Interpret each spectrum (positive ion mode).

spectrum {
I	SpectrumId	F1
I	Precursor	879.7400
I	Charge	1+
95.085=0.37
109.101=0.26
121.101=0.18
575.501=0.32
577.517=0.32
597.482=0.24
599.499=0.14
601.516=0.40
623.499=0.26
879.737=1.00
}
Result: Tentative composition C57H99O6+. Elutes at 70.2 min.
Peak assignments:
- 95.085 C7H11+
- 109.101 C8H13+
- 121.101 C9H13+
- 575.501 C37H67O4+
- 577.517 C37H69O4+
- 599.499 C39H67O4+
- 601.516 C39H69O4+
- 623.499 C41H67O4+
- 879.737 C57H99O6+ precursor

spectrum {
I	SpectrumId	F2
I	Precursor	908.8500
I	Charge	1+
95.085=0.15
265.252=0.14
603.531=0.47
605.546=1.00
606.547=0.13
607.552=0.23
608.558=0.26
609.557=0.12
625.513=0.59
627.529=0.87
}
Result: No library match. Formula: undetermined. Fragments with one fitting formula: 95.085 C7H11+. Elutes at 71.4 min.

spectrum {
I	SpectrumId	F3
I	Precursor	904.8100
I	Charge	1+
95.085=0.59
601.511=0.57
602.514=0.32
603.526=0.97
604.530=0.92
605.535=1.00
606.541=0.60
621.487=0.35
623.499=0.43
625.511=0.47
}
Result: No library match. Formula: undetermined. Fragments with one fitting formula: 95.085 C7H11+. Elutes at 70.3 min.

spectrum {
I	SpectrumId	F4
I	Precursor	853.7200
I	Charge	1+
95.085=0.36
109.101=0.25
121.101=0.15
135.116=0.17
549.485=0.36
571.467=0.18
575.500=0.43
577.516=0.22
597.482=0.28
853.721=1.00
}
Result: C53H98NaO6+; most likely C53H98O6 as [M+Na]+. No structure assigned. Likely class: Glycerolipids. A better scan would help confirm this. Elutes at 69.8 min.
Peak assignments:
- 95.085 C7H11+
- 109.101 C8H13+
- 121.101 C9H13+
- 135.116 C10H15+
- 571.467 C35H64NaO4+
- 597.482 C37H66NaO4+
- 853.721 C53H98NaO6+ precursor

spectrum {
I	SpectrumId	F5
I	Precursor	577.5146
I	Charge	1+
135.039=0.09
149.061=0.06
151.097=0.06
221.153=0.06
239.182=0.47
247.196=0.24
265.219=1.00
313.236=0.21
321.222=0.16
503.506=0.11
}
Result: The ion is C37H69O4+. A better scan would help confirm this. Much of the strong signal is not assigned to this ion. Elutes at 70.7 min.

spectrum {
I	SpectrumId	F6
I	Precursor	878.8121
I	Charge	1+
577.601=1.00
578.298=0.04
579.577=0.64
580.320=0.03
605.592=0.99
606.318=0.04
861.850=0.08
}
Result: The ion is C55H108NO6+. A better scan would help confirm this. Elutes at 71.5 min.

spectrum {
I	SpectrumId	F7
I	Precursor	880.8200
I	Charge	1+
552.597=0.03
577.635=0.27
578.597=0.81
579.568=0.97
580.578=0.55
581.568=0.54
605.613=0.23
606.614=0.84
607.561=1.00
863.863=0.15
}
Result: Tentative composition C55H108NO6+. The selected precursor is its M+2 isotope peak. Elutes at 71.3 min.

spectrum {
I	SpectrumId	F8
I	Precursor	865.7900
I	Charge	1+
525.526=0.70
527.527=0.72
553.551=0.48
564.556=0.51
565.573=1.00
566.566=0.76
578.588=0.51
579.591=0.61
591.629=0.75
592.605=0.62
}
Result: Tentative composition C53H105N2O6+. Another ion of the same compound would help confirm this. Elutes at 70.3 min.

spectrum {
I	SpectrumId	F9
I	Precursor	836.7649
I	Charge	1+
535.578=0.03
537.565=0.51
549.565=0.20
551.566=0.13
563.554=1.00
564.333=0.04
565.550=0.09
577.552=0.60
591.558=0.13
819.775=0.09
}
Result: The ion is C52H102NO6+. A better scan would help confirm this. Elutes at 70.1 min.

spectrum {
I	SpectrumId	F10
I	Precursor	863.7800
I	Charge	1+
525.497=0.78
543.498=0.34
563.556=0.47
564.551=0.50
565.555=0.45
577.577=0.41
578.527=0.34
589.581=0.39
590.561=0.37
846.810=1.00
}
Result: Tentative composition C53H103N2O6+. Another ion of the same compound would help confirm this. Elutes at 69.5 min.

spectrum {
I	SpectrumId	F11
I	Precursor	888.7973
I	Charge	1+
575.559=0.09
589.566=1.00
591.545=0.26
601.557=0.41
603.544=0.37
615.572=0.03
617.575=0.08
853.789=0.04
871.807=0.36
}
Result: Tentative composition C56H106NO6+. A better scan would help confirm this. Elutes at 70.2 min.

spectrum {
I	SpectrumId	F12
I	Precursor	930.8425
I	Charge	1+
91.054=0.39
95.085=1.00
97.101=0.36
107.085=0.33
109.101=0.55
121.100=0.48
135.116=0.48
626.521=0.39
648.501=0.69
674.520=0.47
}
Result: Tentative composition C59H112NO6+. Elutes at 69.7 min.
Peak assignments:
- 91.054 C7H7+
- 95.085 C7H11+
- 97.101 C7H13+
- 107.085 C8H11+
- 109.101 C8H13+
- 121.100 C9H13+
- 135.116 C10H15+

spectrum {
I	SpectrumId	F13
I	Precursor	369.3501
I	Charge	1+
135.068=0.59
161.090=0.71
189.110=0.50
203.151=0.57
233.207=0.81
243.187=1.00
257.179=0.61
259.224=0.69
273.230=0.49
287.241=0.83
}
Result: The ion is C27H45+. A better scan would help confirm this. Much of the strong signal is not assigned to this ion. Elutes at 72.2 min.

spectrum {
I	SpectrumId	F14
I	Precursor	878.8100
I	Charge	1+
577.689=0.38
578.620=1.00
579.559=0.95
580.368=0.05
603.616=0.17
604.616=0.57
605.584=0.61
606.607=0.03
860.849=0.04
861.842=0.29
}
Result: The ion is C55H108NO6+. A better scan would help confirm this. Elutes at 70.5 min.
Peak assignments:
- 578.620 C39H80NO+
- 605.584 C40H77O3+

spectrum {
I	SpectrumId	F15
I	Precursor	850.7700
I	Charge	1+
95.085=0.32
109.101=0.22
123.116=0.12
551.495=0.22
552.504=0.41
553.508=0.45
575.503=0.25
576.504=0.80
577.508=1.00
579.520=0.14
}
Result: Tentative composition C53H102NO6+. The selected precursor is its M+2 isotope peak. Elutes at 70.1 min.

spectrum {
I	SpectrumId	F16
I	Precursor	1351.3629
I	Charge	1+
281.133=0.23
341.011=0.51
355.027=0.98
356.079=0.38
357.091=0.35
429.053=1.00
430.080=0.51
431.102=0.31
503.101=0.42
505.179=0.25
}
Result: Reads as siloxane background ion. A better scan would help confirm this. Elutes at 69.9 min.

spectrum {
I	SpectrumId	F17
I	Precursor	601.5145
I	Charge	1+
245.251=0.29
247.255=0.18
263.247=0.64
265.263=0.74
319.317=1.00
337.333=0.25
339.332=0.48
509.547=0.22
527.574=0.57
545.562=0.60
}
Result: Tentative composition C39H69O4+. A better scan would help confirm this. Much of the strong signal is not assigned to this ion. Elutes at 70.1 min.

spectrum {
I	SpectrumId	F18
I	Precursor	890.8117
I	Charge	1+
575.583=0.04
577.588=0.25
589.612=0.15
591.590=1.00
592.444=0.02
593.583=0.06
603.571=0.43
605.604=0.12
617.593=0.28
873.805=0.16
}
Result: Tentative composition C56H108NO6+. Elutes at 71.1 min.
Peak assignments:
- 577.588 C39H77O2+
- 593.583 C39H77O3+
- 603.571 C40H75O3+

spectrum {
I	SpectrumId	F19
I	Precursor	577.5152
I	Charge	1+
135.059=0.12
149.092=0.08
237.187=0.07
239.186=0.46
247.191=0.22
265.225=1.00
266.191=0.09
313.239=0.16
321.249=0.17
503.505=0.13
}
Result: The ion is C37H69O4+. A better scan would help confirm this. Elutes at 69.7 min.

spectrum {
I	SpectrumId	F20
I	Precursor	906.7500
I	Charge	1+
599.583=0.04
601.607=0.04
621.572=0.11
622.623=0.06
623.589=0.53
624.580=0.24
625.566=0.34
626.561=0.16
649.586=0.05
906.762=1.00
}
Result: Tentative composition C58H100NO6+. A better scan would help confirm this. Elutes at 70.2 min.
Peak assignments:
- 624.580 C43H76O2+•
- 625.566 C46H73+
- 626.561 C42H74O3+•
- 906.762 C58H100NO6+ precursor

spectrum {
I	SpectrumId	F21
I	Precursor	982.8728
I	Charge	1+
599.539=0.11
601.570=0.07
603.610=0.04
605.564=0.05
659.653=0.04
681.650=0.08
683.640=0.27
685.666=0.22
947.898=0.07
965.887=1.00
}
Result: The ion is C63H116NO6+. A better scan would help confirm this. Much of the strong signal is not assigned to this ion. Elutes at 71.7 min.

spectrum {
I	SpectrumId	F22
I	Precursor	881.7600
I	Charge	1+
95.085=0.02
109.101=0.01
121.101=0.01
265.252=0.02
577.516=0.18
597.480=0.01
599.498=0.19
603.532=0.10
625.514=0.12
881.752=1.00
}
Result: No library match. Formula: undetermined. Fragments with one fitting formula: 121.101 C9H13+, 109.101 C8H13+, 95.085 C7H11+. Elutes at 70.7 min.

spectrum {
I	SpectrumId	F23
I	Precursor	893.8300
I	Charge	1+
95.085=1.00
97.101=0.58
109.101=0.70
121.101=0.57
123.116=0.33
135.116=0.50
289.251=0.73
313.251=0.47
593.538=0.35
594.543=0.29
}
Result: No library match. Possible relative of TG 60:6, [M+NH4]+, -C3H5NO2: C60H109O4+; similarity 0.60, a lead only. Formula: undetermined. Fragments with one fitting formula: 135.116 C10H15+, 123.116 C9H15+, 121.101 C9H13+, 109.101 C8H13+, 97.101 C7H13+, 95.085 C7H11+. Elutes at 71.1 min.

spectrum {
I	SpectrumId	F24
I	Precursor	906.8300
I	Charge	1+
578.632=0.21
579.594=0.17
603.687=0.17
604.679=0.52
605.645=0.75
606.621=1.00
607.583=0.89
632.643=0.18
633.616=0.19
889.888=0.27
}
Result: Tentative composition C57H110NO6+. The selected precursor is its M+2 isotope peak. Elutes at 71.3 min.

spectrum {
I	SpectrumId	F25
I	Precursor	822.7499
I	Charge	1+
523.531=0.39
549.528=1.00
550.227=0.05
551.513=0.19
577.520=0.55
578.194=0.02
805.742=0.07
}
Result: Tentative composition C51H100NO6+. Elutes at 69.7 min.

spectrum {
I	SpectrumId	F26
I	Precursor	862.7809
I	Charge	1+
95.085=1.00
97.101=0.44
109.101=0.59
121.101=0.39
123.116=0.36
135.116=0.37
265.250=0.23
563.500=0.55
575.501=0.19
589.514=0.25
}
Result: Tentative composition C54H104NO6+. Elutes at 70.1 min.
Peak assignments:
- 95.085 C7H11+
- 97.101 C7H13+
- 109.101 C8H13+
- 121.101 C9H13+
- 123.116 C9H15+
- 135.116 C10H15+
- 265.250 C18H33O+
- 563.500 C36H67O4+
- 575.501 C37H67O4+

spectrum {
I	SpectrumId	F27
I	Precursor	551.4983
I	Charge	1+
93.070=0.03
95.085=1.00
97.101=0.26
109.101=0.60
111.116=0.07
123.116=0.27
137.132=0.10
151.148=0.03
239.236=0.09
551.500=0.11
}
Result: The ion is C35H67O4+. Elutes at 70.7 min.
Peak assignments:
- 95.085 C7H11+
- 97.101 C7H13+
- 109.101 C8H13+
- 111.116 C8H15+
- 123.116 C9H15+
- 137.132 C10H17+
- 239.236 C16H31O+
- 551.500 C35H67O4+ precursor

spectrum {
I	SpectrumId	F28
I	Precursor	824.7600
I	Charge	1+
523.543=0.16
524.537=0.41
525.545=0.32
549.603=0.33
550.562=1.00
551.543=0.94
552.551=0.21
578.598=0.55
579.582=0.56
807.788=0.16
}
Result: Tentative composition C51H100NO6+. The selected precursor is its M+2 isotope peak. Elutes at 69.6 min.

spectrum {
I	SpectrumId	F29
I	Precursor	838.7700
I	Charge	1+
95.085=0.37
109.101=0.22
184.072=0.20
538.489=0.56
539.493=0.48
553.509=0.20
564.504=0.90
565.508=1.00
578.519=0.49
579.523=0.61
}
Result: Tentative composition C52H102NO6+. The selected precursor is its M+2 isotope peak. Elutes at 70.2 min.

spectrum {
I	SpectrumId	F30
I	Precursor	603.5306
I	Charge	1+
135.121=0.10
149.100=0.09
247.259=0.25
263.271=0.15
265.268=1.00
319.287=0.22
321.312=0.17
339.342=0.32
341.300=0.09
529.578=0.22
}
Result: Tentative composition C39H71O4+. Much of the strong signal is not assigned to this ion. Elutes at 70.8 min.

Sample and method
Sample origin: Mus musculus
Instrument: LTQ Orbitrap Velos
Preparation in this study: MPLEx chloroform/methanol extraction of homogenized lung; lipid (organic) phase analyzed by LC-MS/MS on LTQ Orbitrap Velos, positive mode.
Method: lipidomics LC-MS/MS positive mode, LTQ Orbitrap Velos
Material: lung
Time: 2 days
Data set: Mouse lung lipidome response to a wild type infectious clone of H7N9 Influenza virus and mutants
Tags: omics, lipidomics, H7N9
